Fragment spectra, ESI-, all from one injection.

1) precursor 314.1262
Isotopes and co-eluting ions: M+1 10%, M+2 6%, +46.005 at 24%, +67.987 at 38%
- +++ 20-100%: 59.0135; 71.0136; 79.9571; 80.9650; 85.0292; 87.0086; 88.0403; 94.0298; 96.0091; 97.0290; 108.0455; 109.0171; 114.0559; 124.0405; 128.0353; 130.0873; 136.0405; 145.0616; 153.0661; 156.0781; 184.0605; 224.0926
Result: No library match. No formula scored well. By mass alone: 145.0616 C5H9N2O3-, 130.0873 C6H12NO2-, 128.0353 C5H6NO3-, 124.0405 C6H6NO2-, 114.0559 C5H8NO2-, 108.0455 C6H6NO-, 96.0091 C4H2NO2-, 94.0298 C5H4NO-, 88.0403 C3H6NO2-, 87.0086 C3H3O3-, 85.0292 C4H5O2-, 71.0136 C3H3O2-, 59.0135 C2H3O2-. RT = 9.2 min CE 77.

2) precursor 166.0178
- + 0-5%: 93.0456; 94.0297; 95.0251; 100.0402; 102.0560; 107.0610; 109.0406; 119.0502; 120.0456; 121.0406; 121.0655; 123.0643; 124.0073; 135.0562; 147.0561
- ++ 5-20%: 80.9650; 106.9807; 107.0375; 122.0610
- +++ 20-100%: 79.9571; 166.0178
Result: Reads as inorganic or metal-containing ion. Estimated probability 0.80. The spectrum may be mixed. RT = 9.2 min CE 77.

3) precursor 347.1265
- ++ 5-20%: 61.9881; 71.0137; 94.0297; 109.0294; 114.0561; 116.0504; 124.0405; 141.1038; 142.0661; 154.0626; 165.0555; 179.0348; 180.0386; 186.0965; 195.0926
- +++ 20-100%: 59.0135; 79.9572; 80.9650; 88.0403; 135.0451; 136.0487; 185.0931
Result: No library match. No formula scored well. By mass alone: 142.0661 C10H8N-, 141.1038 C7H13N2O-, 124.0405 C6H6NO2-, 116.0504 C8H6N-, 114.0561 C5H8NO2-, 109.0294 C6H5O2-, 94.0297 C5H4NO-, 88.0403 C3H6NO2-, 71.0137 C3H3O2-, 59.0135 C2H3O2-. The spectrum may be mixed. RT = 9.1 min CE 77.

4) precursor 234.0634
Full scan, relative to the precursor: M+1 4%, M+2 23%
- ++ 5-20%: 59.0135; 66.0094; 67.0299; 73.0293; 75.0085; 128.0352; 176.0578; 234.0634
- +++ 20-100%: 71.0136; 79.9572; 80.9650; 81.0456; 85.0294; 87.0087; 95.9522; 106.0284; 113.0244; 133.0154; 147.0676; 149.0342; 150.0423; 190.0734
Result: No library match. Ranked ion formulas (unconfirmed): C9H8N5O3-, score 0.82. Top candidate: [M-H]- of C9H9N5O3. If C9H8N5O3-: main product ions: 190.0734 C8H8N5O-, 176.0578 C7H6N5O-, 150.0423 C5H4N5O-, 147.0676 C7H7N4-, 128.0352 C5H6NO3-, 113.0244 C5H5O3-, 87.0087 C3H3O3-, 85.0294 C4H5O2-, 81.0456 C4H5N2-, 75.0085 C2H3O3-, 73.0293 C3H5O2-, 71.0136 C3H3O2-, 67.0299 C3H3N2-, 59.0135 C2H3O2-. Neutral losses: CO2 to 190.0734. RT = 9.1 min CE 77.

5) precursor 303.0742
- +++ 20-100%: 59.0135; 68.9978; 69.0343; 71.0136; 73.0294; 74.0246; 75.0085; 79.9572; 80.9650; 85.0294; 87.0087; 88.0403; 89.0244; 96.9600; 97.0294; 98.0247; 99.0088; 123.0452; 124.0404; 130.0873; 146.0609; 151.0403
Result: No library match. No formula scored well. By mass alone: 130.0873 C6H12NO2-, 124.0404 C6H6NO2-, 123.0452 C7H7O2-, 99.0088 C4H3O3-, 98.0247 C4H4NO2-, 97.0294 C5H5O2-, 89.0244 C3H5O3-, 88.0403 C3H6NO2-, 87.0087 C3H3O3-, 85.0294 C4H5O2-, 75.0085 C2H3O3-, 74.0246 C2H4NO2-, 73.0294 C3H5O2-, 71.0136 C3H3O2-, 69.0343 C4H5O-, 59.0135 C2H3O2-. The spectrum may be mixed. RT = 9.2 min CE 77.

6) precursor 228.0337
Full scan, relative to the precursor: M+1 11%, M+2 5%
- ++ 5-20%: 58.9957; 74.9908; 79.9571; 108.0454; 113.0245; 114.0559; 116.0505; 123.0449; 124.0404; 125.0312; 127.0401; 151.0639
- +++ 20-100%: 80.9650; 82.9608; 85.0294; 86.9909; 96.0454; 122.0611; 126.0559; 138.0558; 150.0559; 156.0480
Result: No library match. No formula scored well. By mass alone: 138.0558 C7H8NO2-, 127.0401 C6H7O3-, 126.0559 C6H8NO2-, 124.0404 C6H6NO2-, 123.0449 C7H7O2-, 122.0611 C7H8NO-, 116.0505 C8H6N-, 114.0559 C5H8NO2-, 113.0245 C5H5O3-, 108.0454 C6H6NO-, 96.0454 C5H6NO-, 85.0294 C4H5O2-. RT = 9.1 min CE 77.

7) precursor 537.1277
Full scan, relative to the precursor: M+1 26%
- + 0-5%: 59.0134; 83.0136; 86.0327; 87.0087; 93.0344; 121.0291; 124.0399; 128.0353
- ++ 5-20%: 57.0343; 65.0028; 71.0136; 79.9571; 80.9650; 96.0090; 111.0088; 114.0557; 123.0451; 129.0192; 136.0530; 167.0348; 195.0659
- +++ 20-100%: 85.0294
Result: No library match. Ranked ion formulas (unconfirmed): C31H22FN2O4S-, score 0.41. By mass alone: 129.0192 C5H5O4-, 123.0451 C7H7O2-, 114.0557 C5H8NO2-, 111.0088 C5H3O3-, 96.0090 C4H2NO2-, 85.0294 C4H5O2-, 71.0136 C3H3O2-, 57.0343 C3H5O-. RT = 9.2 min CE 77.

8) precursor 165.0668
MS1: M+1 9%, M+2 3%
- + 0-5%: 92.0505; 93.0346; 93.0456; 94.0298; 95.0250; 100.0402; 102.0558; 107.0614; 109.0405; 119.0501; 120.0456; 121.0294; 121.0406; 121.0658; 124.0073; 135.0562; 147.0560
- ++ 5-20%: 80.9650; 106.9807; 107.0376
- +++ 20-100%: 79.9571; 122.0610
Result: Tentative composition C8H9N2O2-. Much of the strong signal is not assigned to this ion. RT = 9.1 min CE 77.

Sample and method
Source given for the study: Mus musculus
Acquired on: Thermo Q Exactive Orbitrap
Sample: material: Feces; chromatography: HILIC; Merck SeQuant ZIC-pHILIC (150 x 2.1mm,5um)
Dataset: Human to mouse microbiota transfer model demonstrates disease-modifying effects of the short-chain fatty acid biotherapy modified microbiota
